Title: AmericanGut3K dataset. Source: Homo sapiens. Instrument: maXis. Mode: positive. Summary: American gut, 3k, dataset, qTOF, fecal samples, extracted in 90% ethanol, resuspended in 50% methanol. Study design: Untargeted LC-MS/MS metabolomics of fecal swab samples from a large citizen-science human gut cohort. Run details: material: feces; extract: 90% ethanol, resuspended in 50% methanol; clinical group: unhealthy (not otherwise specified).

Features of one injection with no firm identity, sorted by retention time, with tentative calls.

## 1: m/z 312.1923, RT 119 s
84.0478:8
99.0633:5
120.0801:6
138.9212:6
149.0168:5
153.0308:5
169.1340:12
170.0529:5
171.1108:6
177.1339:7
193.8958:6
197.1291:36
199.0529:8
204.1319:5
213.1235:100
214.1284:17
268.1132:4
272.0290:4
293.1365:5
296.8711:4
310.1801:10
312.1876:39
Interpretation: Tentatively Val-pro-pro, CC(C)C(N)C(=O)N1CCCC1C(=O)N1CCCC1C(=O)O or a related isomer (C15H25N3O4, [M+H]+).
Peak formulas, by exact mass: 120.0801 C8H10N+ (loss of C7H16N2O4); 169.1340 C9H17N2O+ (loss of C6H9NO3); 197.1291 C10H17N2O2+ (loss of C5H9NO2); 213.1235 C10H17N2O3+ (loss of C5H9NO)
Ranked candidates for C15H25N3O4 [M+H]+: Val-pro-pro, CC(C)C(N)C(=O)N1CCCC1C(=O)N1CCCC1C(=O)O, p=60%; not listed, p=40%

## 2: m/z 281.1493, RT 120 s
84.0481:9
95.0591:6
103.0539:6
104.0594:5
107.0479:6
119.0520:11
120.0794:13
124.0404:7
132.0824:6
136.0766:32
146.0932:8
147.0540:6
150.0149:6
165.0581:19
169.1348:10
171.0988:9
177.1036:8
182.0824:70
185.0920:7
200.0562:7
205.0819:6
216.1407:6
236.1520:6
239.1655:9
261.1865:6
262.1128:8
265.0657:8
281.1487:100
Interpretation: Ion formula probably C14H21N2O4+.
Peak formulas, by exact mass: 103.0539 C8H7+ (loss of C6H14N2O4); 124.0404 C6H6NO2+ (loss of C8H15NO2); 136.0766 C8H10NO+ (loss of C6H11NO3); 165.0581 C12H7N+•; 169.1348 C9H17N2O+ (loss of C5H4O3); 182.0824 C9H12NO3+ (loss of C5H9NO); 185.0920 C8H13N2O3+ (loss of C6H8O); 281.1487 C14H21N2O4+ precursor
Ranked candidates for C14H20N2O4 [M+H]+: 2-(5-aminopentanoylamino)-3-(4-hydroxyphenyl)propanoic acid, NCCCCC(=O)NC(Cc1ccc(O)cc1)C(=O)O, p=15%; CCCC(N)C(=O)NC(Cc1ccc(O)cc1)C(=O)O, p=6%; CCNCCC(=O)NC(Cc1ccc(O)cc1)C(=O)O, p=6%; Val-Tyr, CC(C)C(N)C(=O)NC(Cc1ccc(O)cc1)C(=O)O, p=4%; 2-(3-aminopentanoylamino)-3-(4-hydroxyphenyl)propanoic acid, CCC(N)CC(=O)NC(Cc1ccc(O)cc1)C(=O)O, p=4%; not listed, p=65%

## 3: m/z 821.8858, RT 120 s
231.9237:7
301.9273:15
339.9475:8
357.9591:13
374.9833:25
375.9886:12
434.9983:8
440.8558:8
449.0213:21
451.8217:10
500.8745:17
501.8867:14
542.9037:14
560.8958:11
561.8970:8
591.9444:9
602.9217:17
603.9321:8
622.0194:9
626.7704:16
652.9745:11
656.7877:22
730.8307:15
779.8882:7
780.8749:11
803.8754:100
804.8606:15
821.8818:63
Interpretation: Losses from the precursor: NH3 to 804.8606, H2O to 803.8754.

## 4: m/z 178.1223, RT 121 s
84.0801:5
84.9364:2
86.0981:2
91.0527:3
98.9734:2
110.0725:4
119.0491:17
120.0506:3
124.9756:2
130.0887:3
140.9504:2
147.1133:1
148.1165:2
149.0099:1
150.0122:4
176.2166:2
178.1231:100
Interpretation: Likely formula C11H15NO ([M+H]+, ion C11H16NO+).

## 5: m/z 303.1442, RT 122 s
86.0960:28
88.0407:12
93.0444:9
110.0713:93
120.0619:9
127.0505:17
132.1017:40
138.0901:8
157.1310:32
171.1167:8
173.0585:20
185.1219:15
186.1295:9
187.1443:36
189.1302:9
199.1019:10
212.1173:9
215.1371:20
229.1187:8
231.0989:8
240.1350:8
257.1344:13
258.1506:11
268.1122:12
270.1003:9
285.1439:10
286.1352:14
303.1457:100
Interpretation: Small ions: 93.0444 C5H5N2+, 86.0960 C5H12N+. Commonly read as 86.0960 (leucine or isoleucine immonium), though other structures fit.

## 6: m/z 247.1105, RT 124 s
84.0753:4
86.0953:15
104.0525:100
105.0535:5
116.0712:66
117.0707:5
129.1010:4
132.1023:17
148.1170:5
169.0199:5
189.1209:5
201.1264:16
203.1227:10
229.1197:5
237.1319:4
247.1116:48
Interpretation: [M+H]+ of C10H18N2O3S; probably Methionylproline, CSCCC(N)C(=O)N1CCCC1C(=O)O or a near isomer. Class: Carboxylic acids and derivatives. A better scan would help confirm this.
Peak formulas, by exact mass: 104.0525 C4H10NS+ (loss of C6H9NO3); 116.0712 C5H10NO2+ (loss of C5H9NOS); 117.0707 C9H9+ (loss of CH10N2O3S); 132.1023 C6H14NO2+ (loss of C4H5NOS); 203.1227 C9H19N2OS+ (loss of CO2); 247.1116 C10H19N2O3S+ precursor
Ranked candidates for C10H18N2O3S [M+H]+: Methionylproline, CSCCC(N)C(=O)N1CCCC1C(=O)O, p=72%; not listed, p=28%

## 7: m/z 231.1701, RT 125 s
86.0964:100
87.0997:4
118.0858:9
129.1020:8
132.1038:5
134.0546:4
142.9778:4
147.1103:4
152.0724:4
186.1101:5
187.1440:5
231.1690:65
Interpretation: Likely formula C11H22N2O3 ([M+H]+, ion C11H23N2O3+). Class: Carboxylic acids and derivatives. A better scan would help confirm this.
Peak formulas, by exact mass: 86.0964 C5H12N+ (loss of C6H11NO3); 118.0858 C5H12NO2+ (loss of C6H11NO); 129.1020 C6H13N2O+ (loss of C5H10O2); 187.1440 C9H19N2O2+ (loss of C2H4O); 231.1690 C11H23N2O3+ precursor
Ranked candidates for C11H22N2O3 [M+H]+: CCCCNCC(=O)NC(C(=O)O)C(C)C, p=30%; Leucylvaline, CC(C)CC(N)C(=O)NC(C(=O)O)C(C)C, p=11%; H-Ile-Val-OH, CCC(C)C(N)C(=O)NC(C(=O)O)C(C)C, p=6%; Valylleucine, CC(C)CC(NC(=O)C(N)C(C)C)C(=O)O, p=4%; not listed, p=49%

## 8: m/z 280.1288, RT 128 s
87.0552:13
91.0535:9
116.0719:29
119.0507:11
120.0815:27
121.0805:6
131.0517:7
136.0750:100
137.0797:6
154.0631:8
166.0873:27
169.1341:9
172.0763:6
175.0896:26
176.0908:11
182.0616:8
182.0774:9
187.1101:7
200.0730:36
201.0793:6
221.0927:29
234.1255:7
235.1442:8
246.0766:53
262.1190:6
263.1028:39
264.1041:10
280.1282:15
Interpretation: Likely formula C13H17N3O4 ([M+H]+, ion C13H18N3O4+). A better scan would help confirm this.
Peak formulas, by exact mass: 87.0552 C3H7N2O+ (loss of C10H11NO3); 91.0535 C7H7+ (loss of C6H11N3O4); 120.0815 C8H10N+ (loss of C5H8N2O4); 136.0750 C8H10NO+ (loss of C5H8N2O3); 166.0873 C9H12NO2+ (loss of C4H6N2O2); 172.0763 C11H10NO+ (loss of C2H8N2O3); 221.0927 C11H13N2O3+ (loss of C2H5NO); 262.1190 C13H16N3O3+ (loss of H2O); 263.1028 C13H15N2O4+ (loss of NH3); 280.1282 C13H18N3O4+ precursor

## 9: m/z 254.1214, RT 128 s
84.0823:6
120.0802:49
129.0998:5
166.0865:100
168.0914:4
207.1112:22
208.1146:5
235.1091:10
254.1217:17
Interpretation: Small ions: 120.0802 C8H10N+. Commonly read as 120.0802 (phenylalanine immonium), though other structures fit. Formula candidates: C13H20NO2S+ (45% of fragment height).

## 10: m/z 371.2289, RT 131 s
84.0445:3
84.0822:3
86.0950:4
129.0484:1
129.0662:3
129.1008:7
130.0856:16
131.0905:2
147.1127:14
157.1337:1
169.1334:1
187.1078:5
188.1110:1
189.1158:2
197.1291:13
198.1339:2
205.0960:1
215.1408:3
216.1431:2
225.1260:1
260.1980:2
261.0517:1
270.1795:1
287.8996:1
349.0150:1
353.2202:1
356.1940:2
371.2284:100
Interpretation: Ion formula probably C17H31N4O5+. This spectrum alone may not be enough to confirm it.
Peak formulas, by exact mass: 84.0445 C4H6NO+; 129.0662 C5H9N2O2+; 130.0856 C6H12NO2+; 147.1127 C6H15N2O2+; 157.1337 C8H17N2O+; 169.1334 C9H17N2O+; 187.1078 C8H15N2O3+ (loss of C9H16N2O2); 189.1158 C12H15NO+•; 197.1291 C10H17N2O2+ (loss of C7H14N2O3); 260.1980 C12H26N3O3+ (loss of C5H5NO2); 353.2202 C17H29N4O4+ (loss of H2O); 371.2284 C17H31N4O5+ precursor

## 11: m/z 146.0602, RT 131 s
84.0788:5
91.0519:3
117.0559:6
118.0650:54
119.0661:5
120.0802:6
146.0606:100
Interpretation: Composition C9H8NO+; not identified further. A better scan would help confirm this.
Peak formulas, by exact mass: 118.0650 C8H8N+ (loss of CO); 146.0606 C9H8NO+ precursor

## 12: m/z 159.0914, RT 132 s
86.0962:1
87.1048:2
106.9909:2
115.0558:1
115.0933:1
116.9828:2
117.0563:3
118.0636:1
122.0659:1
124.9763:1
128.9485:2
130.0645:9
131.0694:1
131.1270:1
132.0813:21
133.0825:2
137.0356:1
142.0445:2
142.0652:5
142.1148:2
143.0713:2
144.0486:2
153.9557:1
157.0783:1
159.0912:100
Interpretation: Likely formula C10H10N2 ([M+H]+, ion C10H11N2+). A better scan would help confirm this.
Peak formulas, by exact mass: 130.0645 C9H8N+ (loss of CH3N); 132.0813 C9H10N+ (loss of HCN); 142.0652 C10H8N+ (loss of NH3); 159.0912 C10H11N2+ precursor

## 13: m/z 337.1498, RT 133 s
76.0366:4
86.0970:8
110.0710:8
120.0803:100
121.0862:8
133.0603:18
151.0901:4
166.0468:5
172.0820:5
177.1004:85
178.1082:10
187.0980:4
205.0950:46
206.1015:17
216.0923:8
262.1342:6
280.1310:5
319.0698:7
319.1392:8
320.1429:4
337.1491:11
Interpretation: Tentatively NCC(=O)NC(Cc1ccccc1)C(=O)NCC(=O)NCC(=O)O or a related isomer (C15H20N4O5, [M+H]+). Class: Polypeptides.
Peak formulas, by exact mass: 86.0970 C5H12N+; 110.0710 C5H8N3+; 120.0803 C8H10N+; 133.0603 C4H9N2O3+; 166.0468 C3H8N3O5+ (loss of C12H13N); 178.1082 C7H16NO4+ (loss of C8H5N3O); 187.0980 C10H11N4+ (loss of C5H10O5); 319.1392 C15H19N4O4+ (loss of H2O); 337.1491 C15H21N4O5+ precursor
Ranked candidates for C15H20N4O5 [M+H]+: NCC(=O)NC(Cc1ccccc1)C(=O)NCC(=O)NCC(=O)O, p=63%; not listed, p=37%

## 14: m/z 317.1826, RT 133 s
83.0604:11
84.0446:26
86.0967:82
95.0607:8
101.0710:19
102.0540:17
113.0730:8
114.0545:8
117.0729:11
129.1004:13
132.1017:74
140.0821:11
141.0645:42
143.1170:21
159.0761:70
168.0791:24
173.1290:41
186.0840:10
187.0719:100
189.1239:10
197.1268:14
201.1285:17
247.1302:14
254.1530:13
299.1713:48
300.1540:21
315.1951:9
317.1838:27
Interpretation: Tentatively Gln-Gly-Leu, CC(C)CC(NC(=O)CNC(=O)C(N)CCC(N)=O)C(=O)O or a related isomer (C13H24N4O5, [M+H]+).
Peak formulas, by exact mass: 83.0604 C4H7N2+; 84.0446 C4H6NO+; 86.0967 C5H12N+; 95.0607 C5H7N2+; 101.0710 C4H9N2O+; 114.0545 C5H8NO2+; 132.1017 C6H14NO2+ (loss of C7H11N3O3); 140.0821 C6H10N3O+ (loss of C7H15NO4); 143.1170 C7H15N2O+ (loss of C6H10N2O4); 159.0761 C6H11N2O3+ (loss of C7H14N2O2); 168.0791 C9H12O3+•; 173.1290 C8H17N2O2+ (loss of C5H8N2O3); 187.0719 C7H11N2O4+ (loss of C6H14N2O); 189.1239 C8H17N2O3+ (loss of C5H8N2O2); 247.1302 C10H19N2O5+ (loss of C3H6N2); 299.1713 C13H23N4O4+ (loss of H2O); 300.1540 C13H22N3O5+ (loss of NH3); 317.1838 C13H25N4O5+ precursor
Ranked candidates for C13H24N4O5 [M+H]+: Gln-Gly-Leu, CC(C)CC(NC(=O)CNC(=O)C(N)CCC(N)=O)C(=O)O, p=23%; not listed, p=77%

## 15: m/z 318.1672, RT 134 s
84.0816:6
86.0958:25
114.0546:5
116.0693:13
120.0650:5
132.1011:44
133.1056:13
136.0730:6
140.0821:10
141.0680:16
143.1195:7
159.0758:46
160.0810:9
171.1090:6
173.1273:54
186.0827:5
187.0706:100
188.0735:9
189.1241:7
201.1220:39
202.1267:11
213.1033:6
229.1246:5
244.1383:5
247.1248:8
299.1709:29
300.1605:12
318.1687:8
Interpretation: Ion formula probably C13H24N3O6+. A better scan would help confirm this.
Peak formulas, by exact mass: 84.0816 C5H10N+; 86.0958 C5H12N+; 114.0546 C5H8NO2+; 120.0650 C4H10NO3+ (loss of C9H14N2O3); 132.1011 C6H14NO2+ (loss of C7H10N2O4); 140.0821 C6H10N3O+ (loss of C7H14O5); 159.0758 C6H11N2O3+ (loss of C7H13NO3); 187.0706 C7H11N2O4+ (loss of C6H13NO2); 189.1241 C8H17N2O3+ (loss of C5H7NO3); 318.1687 C13H24N3O6+ precursor
Ranked candidates for C13H23N3O6 [M+H]+: Leu-Asp-Ala, CC(C)CC(N)C(=O)NC(CC(=O)O)C(=O)NC(C)C(=O)O, p=15%; Ile-Asp-Ala, CCC(C)C(N)C(=O)NC(CC(=O)O)C(=O)NC(C)C(=O)O, p=7%; not listed, p=78%

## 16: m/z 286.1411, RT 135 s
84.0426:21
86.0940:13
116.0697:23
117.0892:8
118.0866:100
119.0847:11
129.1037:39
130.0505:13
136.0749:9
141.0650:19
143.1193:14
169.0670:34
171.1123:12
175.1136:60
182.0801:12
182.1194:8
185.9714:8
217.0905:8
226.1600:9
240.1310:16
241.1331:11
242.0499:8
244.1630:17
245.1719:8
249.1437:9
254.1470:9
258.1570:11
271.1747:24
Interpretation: Ion formula probably C12H20N3O5+. A better scan would help confirm this.

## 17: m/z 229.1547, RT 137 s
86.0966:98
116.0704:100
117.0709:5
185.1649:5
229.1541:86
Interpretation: Tentatively H-Ile-Pro-OH, CCC(C)C(N)C(=O)N1CCCC1C(=O)O or a related isomer (C11H20N2O3, [M+H]+). Class: Carboxylic acids and derivatives.
Peak formulas, by exact mass: 86.0966 C5H12N+ (loss of C6H9NO3); 116.0704 C5H10NO2+ (loss of C6H11NO); 185.1649 C10H21N2O+ (loss of CO2); 229.1541 C11H21N2O3+ precursor
Ranked candidates for C11H20N2O3 [M+H]+: H-Ile-Pro-OH, CCC(C)C(N)C(=O)N1CCCC1C(=O)O, p=18%; Leucylproline, CC(C)CC(N)C(=O)N1CCCC1C(=O)O, p=14%; not listed, p=68%

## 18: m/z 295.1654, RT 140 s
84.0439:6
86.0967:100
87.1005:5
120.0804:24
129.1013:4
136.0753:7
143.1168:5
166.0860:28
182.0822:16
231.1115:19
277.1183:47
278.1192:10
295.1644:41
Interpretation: Tentatively H-Leu-Tyr-OH, CC(C)CC(N)C(=O)NC(Cc1ccc(O)cc1)C(=O)O or a related isomer (C15H22N2O4, [M+H]+). Class: Carboxylic acids and derivatives.
Peak formulas, by exact mass: 84.0439 C4H6NO+; 86.0967 C5H12N+; 120.0804 C8H10N+ (loss of C7H13NO4); 136.0753 C8H10NO+ (loss of C7H13NO3); 166.0860 C9H12NO2+ (loss of C6H11NO2); 182.0822 C9H12NO3+ (loss of C6H11NO); 295.1644 C15H23N2O4+ precursor
Ranked candidates for C15H22N2O4 [M+H]+: H-Leu-Tyr-OH, CC(C)CC(N)C(=O)NC(Cc1ccc(O)cc1)C(=O)O, p=54%; Ile-Tyr, CCC(C)C(N)C(=O)NC(Cc1ccc(O)cc1)C(=O)O, p=11%; not listed, p=35%

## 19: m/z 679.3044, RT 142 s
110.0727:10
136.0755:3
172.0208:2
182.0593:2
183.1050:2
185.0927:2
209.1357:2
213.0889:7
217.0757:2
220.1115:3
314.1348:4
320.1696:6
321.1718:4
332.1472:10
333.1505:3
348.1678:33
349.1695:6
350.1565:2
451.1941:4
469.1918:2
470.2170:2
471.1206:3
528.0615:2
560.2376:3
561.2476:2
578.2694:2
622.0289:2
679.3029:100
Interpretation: Ion formula probably C29H43N8O11+.
Peak formulas, by exact mass: 136.0755 C8H10NO+; 182.0593 C12H8NO+; 185.0927 C8H13N2O3+; 213.0889 C10H9N6+; 217.0757 C15H9N2+; 220.1115 C16H14N+; 471.1206 C15H19N8O10+; 560.2376 C26H34N5O9+ (loss of C3H9N3O2); 679.3029 C29H43N8O11+ precursor
Ranked candidates for C29H42N8O11 [M+H]+: CC(C)C(NC(=O)C1CCC(=O)N1)C(=O)NC(Cc1cnc[nH]1)C(=O)N1CCCC1C(=O)NC(CC(=O)O)C(=O)NC(C(=O)O)C(C)O (in silico), p=11%; not listed, p=89%
